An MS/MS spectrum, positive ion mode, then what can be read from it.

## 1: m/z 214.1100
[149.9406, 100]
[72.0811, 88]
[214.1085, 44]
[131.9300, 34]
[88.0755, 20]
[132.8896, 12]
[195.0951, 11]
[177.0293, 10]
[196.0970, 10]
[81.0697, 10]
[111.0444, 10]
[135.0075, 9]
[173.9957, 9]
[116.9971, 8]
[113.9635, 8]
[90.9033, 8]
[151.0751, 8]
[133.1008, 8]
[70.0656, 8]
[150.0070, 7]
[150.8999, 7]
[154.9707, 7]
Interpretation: Small ions: 133.1008 C10H13+, 81.0697 C6H9+, 72.0811 C4H10N+, 70.0656 C4H8N+. Eluted at 5.0 min.

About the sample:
Instrument: Q Exactive
Sample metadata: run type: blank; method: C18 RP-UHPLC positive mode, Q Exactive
Project: SEED Grants - - Urine
Repository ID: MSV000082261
